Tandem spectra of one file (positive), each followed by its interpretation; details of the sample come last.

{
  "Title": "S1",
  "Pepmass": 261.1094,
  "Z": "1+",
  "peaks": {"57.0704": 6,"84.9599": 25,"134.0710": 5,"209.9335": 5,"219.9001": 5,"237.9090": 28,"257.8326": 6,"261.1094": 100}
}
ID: Tentative composition C13H18NaO4+. This ion alone may not settle the call. Retention time: 0.1 min.

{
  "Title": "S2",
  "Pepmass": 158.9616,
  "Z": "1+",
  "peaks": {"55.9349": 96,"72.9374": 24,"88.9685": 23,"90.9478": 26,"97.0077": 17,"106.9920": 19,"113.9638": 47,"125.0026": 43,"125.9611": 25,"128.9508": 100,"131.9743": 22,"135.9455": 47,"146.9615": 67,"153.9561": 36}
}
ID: Reads as inorganic or metal-containing ion. Confidence 0.80. Retention time: 0.1 min.

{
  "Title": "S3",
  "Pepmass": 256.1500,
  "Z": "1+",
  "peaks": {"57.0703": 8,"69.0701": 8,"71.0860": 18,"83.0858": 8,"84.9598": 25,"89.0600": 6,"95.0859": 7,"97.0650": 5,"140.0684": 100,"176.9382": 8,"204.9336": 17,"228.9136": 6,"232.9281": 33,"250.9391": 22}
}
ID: By mass alone: 95.0859 C7H11+, 89.0600 C4H9O2+, 83.0858 C6H11+, 71.0860 C5H11+, 69.0701 C5H9+, 57.0703 C4H9+. Retention time: 0.1 min.

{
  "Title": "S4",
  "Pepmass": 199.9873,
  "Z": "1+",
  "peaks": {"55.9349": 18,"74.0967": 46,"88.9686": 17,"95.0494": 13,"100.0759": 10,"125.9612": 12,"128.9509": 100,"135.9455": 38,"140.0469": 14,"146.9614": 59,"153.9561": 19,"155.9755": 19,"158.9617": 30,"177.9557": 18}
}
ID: Reads as inorganic or metal-containing ion. Confidence 0.80. Retention time: 0.1 min.

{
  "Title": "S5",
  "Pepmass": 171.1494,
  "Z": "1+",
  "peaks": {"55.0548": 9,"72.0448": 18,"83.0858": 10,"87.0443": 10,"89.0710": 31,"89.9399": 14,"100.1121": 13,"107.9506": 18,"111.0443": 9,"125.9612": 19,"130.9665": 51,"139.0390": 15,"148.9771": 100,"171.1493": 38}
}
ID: Tentative composition C9H19N2O+. Some main peaks are unassigned, so the spectrum may be mixed. Retention time: 0.1 min.

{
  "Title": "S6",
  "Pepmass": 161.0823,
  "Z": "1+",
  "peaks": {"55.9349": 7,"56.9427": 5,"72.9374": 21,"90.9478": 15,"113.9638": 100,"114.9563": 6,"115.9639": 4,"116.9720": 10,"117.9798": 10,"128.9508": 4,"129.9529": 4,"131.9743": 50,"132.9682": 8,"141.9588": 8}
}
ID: Reads as inorganic or metal-containing ion. Confidence 0.80. Retention time: 0.0 min.

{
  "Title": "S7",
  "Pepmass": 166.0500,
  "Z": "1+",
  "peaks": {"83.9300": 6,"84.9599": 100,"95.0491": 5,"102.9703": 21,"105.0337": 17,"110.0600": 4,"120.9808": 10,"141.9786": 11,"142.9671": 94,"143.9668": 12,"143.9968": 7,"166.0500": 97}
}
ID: Tentative composition C8H8NO3+. This scan alone may not settle the call. Some main peaks are unassigned, so the spectrum may be mixed. Retention time: 0.1 min.

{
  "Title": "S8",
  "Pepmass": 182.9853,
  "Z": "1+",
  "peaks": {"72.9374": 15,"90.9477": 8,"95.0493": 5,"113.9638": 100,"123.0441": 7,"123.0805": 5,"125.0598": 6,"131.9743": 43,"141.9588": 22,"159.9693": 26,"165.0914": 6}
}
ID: Reads as inorganic or metal-containing ion. Confidence 0.80. Retention time: 0.1 min.

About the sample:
Organism: Homo sapiens
MS platform: Q Exactive
Time: day 1
Extract: ethanol-water (9:1)
Method: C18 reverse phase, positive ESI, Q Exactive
Material: oral cavity swab
Accession: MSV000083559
